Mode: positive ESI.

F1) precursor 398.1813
195.1145 | 17; 211.1127 | 13 = C15H15O+; 215.1070 | 18 = C14H15O2+; 227.1075 | 15; 229.1228 | 17 = C15H17O2+;
239.1075 | 13 = C16H15O2+; 243.1023 | 17; 245.1174 | 13 = C15H17O3+; 253.1230 | 16 = C17H17O2+; 255.1387 | 16 = C17H19O2+;
257.1184 | 22 = C16H17O3+; 271.0974 | 14 = C16H15O4+; 271.1334 | 22 = C17H19O3+; 273.1143 | 13; 275.1284 | 14 = C16H19O4+;
281.1173 | 13 = C18H17O3+; 285.1129 | 16 = C17H17O4+; 289.1080 | 18 = C16H17O5+; 289.1441 | 15 = C17H21O4+; 299.0922 | 14 = C17H15O5+ (C2H13NO3 lost);
299.1287 | 42 = C18H19O4+ (CH9NO4 lost); 303.1234 | 20 = C17H19O5+ (C2H9NO3 lost); 317.1026 | 27 = C17H17O6+ (C2H11NO2 lost); 317.1392 | 50 = C18H21O5+ (CH7NO3 lost); 327.1235 | 25 = C19H19O5+ (H9NO3 lost);
335.1131 | 32 = C17H19O7+ (C2H9NO lost); 335.1506 | 29; 345.0969 | 19; 345.1342 | 69 = C19H21O6+ (2 H2O + NH3 lost); 345.1709 | 21;
363.1075 | 46; 363.1456 | 100; 380.1298 | 22; 381.1180 | 36; 381.1570 | 69;
398.1861 | 29 = C19H28NO8+ precursor
Assignment: Ion C19H28NO8+, likely [M+NH4]+ of C19H24O8; structure open. RT = 251 s

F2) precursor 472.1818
109.0650 | 23 = C7H9O+; 227.1077 | 24 = C15H15O2+; 241.1227 | 24 = C16H17O2+; 243.1016 | 25 = C15H15O3+; 257.1178 | 28 = C16H17O3+;
285.1127 | 35; 299.1282 | 30 = C18H19O4+; 303.1235 | 22 = C17H19O5+; 313.1078 | 34 = C18H17O5+; 313.1439 | 25 = C19H21O4+;
327.1228 | 33 = C19H19O5+; 329.1389 | 23 = C19H21O5+; 331.1181 | 35 = C18H19O6+; 341.1393 | 23 = C20H21O5+; 345.1340 | 44 = C19H21O6+;
349.1291 | 23 = C18H21O7+; 355.1172 | 23 = C20H19O6+; 355.1548 | 28; 359.1129 | 40 = C19H19O7+; 359.1501 | 27 = C20H23O6+;
373.1281 | 55 = C20H21O7+ (CH9NO4 lost); 373.1666 | 44; 377.1238 | 43 = C19H21O8+ (C2H9NO3 lost); 391.1390 | 72 = C20H23O8+ (CH7NO3 lost); 391.1778 | 28;
395.1321 | 22; 401.1220 | 30; 401.1612 | 42; 405.1152 | 27; 409.1521 | 43;
419.1339 | 85 = C21H23O9+ (2 H2O + NH3 lost); 419.1750 | 40; 437.1393 | 100; 437.1892 | 29; 455.1516 | 42;
455.3506 | 35
Assignment: Ion C21H30NO11+, likely [M+NH4]+ of C21H26O11; structure open. RT = 268 s

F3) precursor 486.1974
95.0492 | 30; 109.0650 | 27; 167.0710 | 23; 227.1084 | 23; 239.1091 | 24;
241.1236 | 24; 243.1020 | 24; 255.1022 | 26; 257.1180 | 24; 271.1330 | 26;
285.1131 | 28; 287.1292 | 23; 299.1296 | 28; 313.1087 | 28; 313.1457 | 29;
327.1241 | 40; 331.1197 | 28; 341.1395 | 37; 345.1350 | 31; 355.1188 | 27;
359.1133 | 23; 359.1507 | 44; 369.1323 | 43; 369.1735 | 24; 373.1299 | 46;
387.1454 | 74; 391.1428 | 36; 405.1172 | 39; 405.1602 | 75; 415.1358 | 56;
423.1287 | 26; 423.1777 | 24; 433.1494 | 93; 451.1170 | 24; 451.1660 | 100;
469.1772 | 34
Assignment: Ion C22H32NO11+, likely [M+NH4]+ of C22H28O11; structure open. RT = 263 s

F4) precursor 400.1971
213.0921 | 15 = C14H13O2+; 215.1072 | 22 = C14H15O2+; 217.0871 | 15 = C13H13O3+; 227.1070 | 18; 229.1226 | 19;
231.1018 | 20; 241.0865 | 14; 241.1227 | 17 = C16H17O2+; 245.1177 | 21; 255.1020 | 15 = C16H15O3+;
255.1380 | 15 = C17H19O2+; 257.1176 | 16 = C16H17O3+; 259.0969 | 25; 259.1331 | 16 = C16H19O3+; 273.1126 | 32 = C16H17O4+;
275.1281 | 17 = C16H19O4+; 277.1075 | 17; 283.1330 | 18 = C18H19O3+; 287.0917 | 20 = C16H15O5+; 287.1281 | 18 = C17H19O4+;
291.1230 | 23 = C16H19O5+; 301.1073 | 34 = C17H17O5+ (C2H13NO3 lost); 301.1439 | 33 = C18H21O4+ (CH9NO4 lost); 305.1023 | 26 = C16H17O6+ (C3H13NO2 lost); 319.1181 | 61 = C17H19O6+ (C2H11NO2 lost);
319.1544 | 34 = C18H23O5+ (CH7NO3 lost); 323.1130 | 16 = C16H19O7+ (C3H11NO lost); 329.1020 | 18; 329.1388 | 26 = C19H21O5+ (H9NO3 lost); 337.1287 | 48 = C17H21O7+ (C2H9NO lost);
347.1125 | 54; 347.1498 | 57 = C19H23O6+ (2 H2O + NH3 lost); 365.1233 | 100; 365.1613 | 48; 383.1340 | 54;
383.1716 | 23 = C19H27O8+ (NH3 lost)
Assignment: Ion C19H30NO8+, likely [M+NH4]+ of C19H26O8; structure open. RT = 255 s

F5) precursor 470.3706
96.0796 | 5; 114.0901 | 14; 209.1651 | 18 = C12H21N2O+; 226.1916 | 6 = C12H24N3O+; 228.1605 | 5 = C12H22NO3+;
322.2495 | 23 = C18H32N3O2+; 371.1488 | 5; 389.1604 | 5; 399.1443 | 4; 417.1582 | 8;
435.1241 | 4; 435.1743 | 7; 435.3336 | 45 = C24H43N4O3+ (H2O + NH3 lost); 453.3442 | 100 = C24H45N4O4+ (NH3 lost)
Assignment: [M+NH4]+ of C24H44N4O4; a weak lead is O=C1CCCCCNC(=O)CCCCCNC(=O)CCCCCNC(=O)CCCCCN1 or something close to it. RT = 268 s.
Ranked candidates for C24H44N4O4 [M+NH4]+: O=C1CCCCCNC(=O)CCCCCNC(=O)CCCCCNC(=O)CCCCCN1 0.27; none of these 0.73

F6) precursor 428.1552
215.1070 | 20 = C14H15O2+; 227.1072 | 23 = C15H15O2+; 229.1227 | 17 = C15H17O2+; 241.1228 | 23 = C16H17O2+; 243.1019 | 19 = C15H15O3+;
255.1021 | 19 = C16H15O3+; 255.1384 | 20 = C17H19O2+; 257.1179 | 19 = C16H17O3+; 269.1176 | 25 = C17H17O3+; 273.1125 | 20 = C16H17O4+;
283.1331 | 25 = C18H19O3+; 285.1490 | 18 = C18H21O3+; 287.0919 | 20 = C16H15O5+; 287.1281 | 29 = C17H19O4+; 297.1128 | 19 = C18H17O4+;
301.1075 | 28 = C17H17O5+; 301.1439 | 37 = C18H21O4+; 311.1281 | 26; 315.1231 | 31 = C18H19O5+; 319.1181 | 22 = C17H19O6+;
329.1021 | 28 = C18H17O6+ (CH9NO4 lost); 329.1389 | 58; 333.0973 | 19 = C17H17O7+ (C2H9NO3 lost); 333.1338 | 26 = C18H21O6+ (CH5NO4 lost); 347.1125 | 49 = C18H19O7+ (CH7NO3 lost);
347.1498 | 63; 351.1447 | 18 = C18H23O7+ (CH3NO3 lost); 357.1335 | 45; 365.1235 | 40 = C18H21O8+ (CH5NO2 lost); 365.1612 | 30;
375.1064 | 36; 375.1448 | 86; 393.1167 | 72; 393.1561 | 100; 411.1281 | 39 = C19H23O10+ (NH3 lost);
411.1668 | 41
Assignment: Ion C19H26NO10+, likely [M+NH4]+ of C19H22O10; structure open. RT = 264 s

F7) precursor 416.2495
87.0442 | 4 = C4H7O2+; 89.0598 | 35 = C4H9O2+; 117.0547 | 100 = C5H9O3+; 133.0860 | 23 = C6H13O3+; 161.0810 | 10 = C7H13O4+;
177.1123 | 6 = C8H17O4+; 275.1277 | 4; 289.1070 | 6; 289.1430 | 4; 299.1279 | 5;
303.1227 | 5; 307.1177 | 4; 317.1016 | 6; 317.1383 | 9; 321.0965 | 4;
321.1335 | 5; 335.1121 | 10; 335.1492 | 9; 345.1335 | 7; 353.1226 | 7;
363.1066 | 9; 363.1444 | 12; 381.1169 | 14; 381.1557 | 12; 399.1281 | 6;
399.2224 | 7 = C17H35O10+ (NH3 lost)
Assignment: [M+NH4]+ of C17H34O10; a weak lead is COC(=O)COCCOCCOCCOCCOCCOCCOCCO or something close to it. Class: Carboxylic acids and derivatives. RT = 259 s.
Ranked candidates for C17H34O10 [M+NH4]+: COC(=O)COCCOCCOCCOCCOCCOCCOCCO 0.38; none of these 0.62

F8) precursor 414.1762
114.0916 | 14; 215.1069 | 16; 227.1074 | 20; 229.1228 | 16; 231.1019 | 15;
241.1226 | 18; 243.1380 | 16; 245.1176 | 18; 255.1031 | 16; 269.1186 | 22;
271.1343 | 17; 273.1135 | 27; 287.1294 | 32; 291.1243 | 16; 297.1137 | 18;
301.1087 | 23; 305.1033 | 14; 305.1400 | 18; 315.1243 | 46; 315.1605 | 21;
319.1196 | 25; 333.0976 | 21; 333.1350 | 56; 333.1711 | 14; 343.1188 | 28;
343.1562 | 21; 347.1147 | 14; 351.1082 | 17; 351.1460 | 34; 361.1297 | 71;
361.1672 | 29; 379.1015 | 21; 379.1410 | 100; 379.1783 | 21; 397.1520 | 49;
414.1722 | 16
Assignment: Ion C19H28NO9+, likely [M+NH4]+ of C19H24O9; structure open. RT = 253 s

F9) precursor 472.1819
95.0492 | 21 = C6H7O+; 109.0649 | 21 = C7H9O+; 111.0443 | 23 = C6H7O2+; 127.0390 | 23 = C6H7O3+; 187.0609 | 37 = C8H11O5+;
241.1227 | 22 = C16H17O2+; 243.1023 | 26 = C15H15O3+; 269.1187 | 21; 283.1344 | 21; 285.1133 | 29;
299.1293 | 23; 303.1238 | 21 = C17H19O5+; 313.1082 | 30 = C18H17O5+; 313.1451 | 23; 327.1244 | 36;
331.1189 | 34 = C18H19O6+; 345.1345 | 38 = C19H21O6+; 355.1182 | 34 = C20H19O6+; 355.1559 | 29; 359.1136 | 39 = C19H19O7+;
373.1293 | 59 = C20H21O7+ (CH9NO4 lost); 373.1672 | 32; 377.1243 | 36 = C19H21O8+ (C2H9NO3 lost); 391.1375 | 75; 395.1337 | 22 = C19H23O9+ (C2H7NO2 lost);
401.1233 | 39 = C21H21O8+ (H9NO3 lost); 401.1621 | 35; 405.1161 | 28; 409.1519 | 45; 419.1347 | 82 = C21H23O9+ (2 H2O + NH3 lost);
419.1755 | 44; 423.1265 | 21; 437.1411 | 100; 437.3391 | 50; 455.1553 | 31 = C21H27O11+ (NH3 lost);
455.3494 | 86
Assignment: Ion C21H30NO11+, likely [M+NH4]+ of C21H26O11; structure open. RT = 259 s

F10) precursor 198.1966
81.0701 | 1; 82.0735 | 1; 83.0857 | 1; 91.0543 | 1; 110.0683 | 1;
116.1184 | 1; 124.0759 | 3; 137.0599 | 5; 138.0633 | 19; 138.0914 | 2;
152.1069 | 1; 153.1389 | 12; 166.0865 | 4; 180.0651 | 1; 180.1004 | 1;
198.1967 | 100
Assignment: Precursor loses C2H7N to 153.1389. By mass alone: 153.1389 C9H17N2+, 116.1184 C5H14N3+. RT = 263 s

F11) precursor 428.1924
201.0914 | 19 = C13H13O2+; 227.1075 | 25 = C15H15O2+; 241.1228 | 26; 243.1017 | 24; 255.1024 | 24;
257.1179 | 25; 259.0972 | 20; 269.1177 | 27 = C17H17O3+; 273.1129 | 32; 283.0972 | 22 = C17H15O4+;
283.1334 | 30 = C18H19O3+; 287.0922 | 23; 287.1283 | 30 = C17H19O4+; 297.1130 | 22 = C18H17O4+; 301.1077 | 40 = C17H17O5+;
301.1442 | 35 = C18H21O4+; 311.1284 | 31 = C19H19O4+; 315.0865 | 20 = C17H15O6+; 315.1234 | 30 = C18H19O5+; 319.1183 | 30 = C17H19O6+;
329.1022 | 31 = C18H17O6+ (C2H13NO3 lost); 329.1391 | 66 = C19H21O5+ (CH9NO4 lost); 333.0974 | 19 = C17H17O7+ (C3H13NO2 lost); 333.1346 | 27 = C18H21O6+ (C2H9NO3 lost); 347.1128 | 66 = C18H19O7+ (C2H11NO2 lost);
347.1501 | 56 = C19H23O6+ (CH7NO3 lost); 357.1338 | 49 = C20H21O6+ (H9NO3 lost); 365.1237 | 45 = C18H21O8+ (C2H9NO lost); 365.1613 | 28; 375.1068 | 55;
375.1451 | 92 = C20H23O7+ (2 H2O + NH3 lost); 393.1177 | 98; 393.1563 | 100; 411.1290 | 51; 411.1682 | 43;
428.1979 | 28
Assignment: Ion C20H30NO9+, likely [M+NH4]+ of C20H26O9; structure open. RT = 251 s

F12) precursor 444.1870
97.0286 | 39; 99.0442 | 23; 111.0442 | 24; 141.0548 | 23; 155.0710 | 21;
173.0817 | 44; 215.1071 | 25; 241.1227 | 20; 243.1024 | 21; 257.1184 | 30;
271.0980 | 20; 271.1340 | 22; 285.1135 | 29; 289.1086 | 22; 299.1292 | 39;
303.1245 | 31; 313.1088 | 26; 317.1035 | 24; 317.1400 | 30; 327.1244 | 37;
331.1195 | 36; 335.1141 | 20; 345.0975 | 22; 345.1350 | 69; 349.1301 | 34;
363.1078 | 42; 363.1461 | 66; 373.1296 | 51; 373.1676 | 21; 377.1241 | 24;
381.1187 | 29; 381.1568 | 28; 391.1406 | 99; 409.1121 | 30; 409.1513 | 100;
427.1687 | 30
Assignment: Ion C20H30NO10+, likely [M+NH4]+ of C20H26O10; structure open. RT = 254 s

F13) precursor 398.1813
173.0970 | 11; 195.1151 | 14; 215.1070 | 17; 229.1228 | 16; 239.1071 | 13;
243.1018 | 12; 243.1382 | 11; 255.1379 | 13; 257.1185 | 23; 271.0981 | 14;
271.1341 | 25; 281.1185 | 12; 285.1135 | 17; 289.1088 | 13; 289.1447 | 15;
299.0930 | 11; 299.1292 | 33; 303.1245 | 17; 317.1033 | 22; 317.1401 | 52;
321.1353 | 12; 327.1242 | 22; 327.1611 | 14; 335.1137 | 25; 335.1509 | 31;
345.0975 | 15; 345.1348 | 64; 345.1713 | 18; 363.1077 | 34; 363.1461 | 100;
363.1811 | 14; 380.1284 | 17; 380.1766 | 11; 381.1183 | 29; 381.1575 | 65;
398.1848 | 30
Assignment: Ion C19H28NO8+, likely [M+NH4]+ of C19H24O8; structure open. RT = 257 s

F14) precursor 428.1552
88.0396 | 28; 213.0923 | 18 = C14H13O2+; 215.1074 | 20 = C14H15O2+; 227.1072 | 24 = C15H15O2+; 229.1228 | 22 = C15H17O2+;
241.1226 | 24 = C16H17O2+; 243.1021 | 20 = C15H15O3+; 255.1022 | 24 = C16H15O3+; 255.1383 | 19 = C17H19O2+; 257.1176 | 23 = C16H17O3+;
259.0970 | 20 = C15H15O4+; 269.1176 | 27 = C17H17O3+; 273.1127 | 29 = C16H17O4+; 283.1331 | 25 = C18H19O3+; 287.1282 | 25 = C17H19O4+;
301.1074 | 33 = C17H17O5+; 301.1440 | 36 = C18H21O4+; 311.1281 | 27; 315.0867 | 19 = C17H15O6+; 315.1232 | 34 = C18H19O5+;
319.1183 | 29 = C17H19O6+; 329.1020 | 36 = C18H17O6+ (CH9NO4 lost); 329.1388 | 64; 333.0974 | 22 = C17H17O7+ (C2H9NO3 lost); 333.1345 | 29 = C18H21O6+ (CH5NO4 lost);
347.1125 | 59 = C18H19O7+ (CH7NO3 lost); 347.1498 | 63; 357.1336 | 46; 365.1236 | 41 = C18H21O8+ (CH5NO2 lost); 365.1613 | 28;
375.1066 | 48; 375.1450 | 100; 393.1174 | 86 = C19H21O9+ (H2O + NH3 lost); 393.1560 | 100; 411.1282 | 42 = C19H23O10+ (NH3 lost);
411.1672 | 42
Assignment: Composition C19H26NO10+; not identified further. RT = 254 s

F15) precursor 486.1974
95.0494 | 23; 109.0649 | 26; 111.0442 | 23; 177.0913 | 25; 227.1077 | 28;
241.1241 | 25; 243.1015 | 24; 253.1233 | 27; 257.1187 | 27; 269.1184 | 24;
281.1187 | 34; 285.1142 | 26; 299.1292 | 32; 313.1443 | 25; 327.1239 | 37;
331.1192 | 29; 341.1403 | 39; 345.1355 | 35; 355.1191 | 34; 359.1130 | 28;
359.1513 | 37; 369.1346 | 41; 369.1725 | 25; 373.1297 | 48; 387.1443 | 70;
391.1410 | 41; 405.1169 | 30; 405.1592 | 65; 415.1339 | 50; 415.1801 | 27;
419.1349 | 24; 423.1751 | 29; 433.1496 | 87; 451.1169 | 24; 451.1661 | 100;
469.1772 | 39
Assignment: Composition C22H32NO11+; not identified further. RT = 270 s

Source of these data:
Source given for the study: environmental samples
MS platform: Q Exactive
Preparation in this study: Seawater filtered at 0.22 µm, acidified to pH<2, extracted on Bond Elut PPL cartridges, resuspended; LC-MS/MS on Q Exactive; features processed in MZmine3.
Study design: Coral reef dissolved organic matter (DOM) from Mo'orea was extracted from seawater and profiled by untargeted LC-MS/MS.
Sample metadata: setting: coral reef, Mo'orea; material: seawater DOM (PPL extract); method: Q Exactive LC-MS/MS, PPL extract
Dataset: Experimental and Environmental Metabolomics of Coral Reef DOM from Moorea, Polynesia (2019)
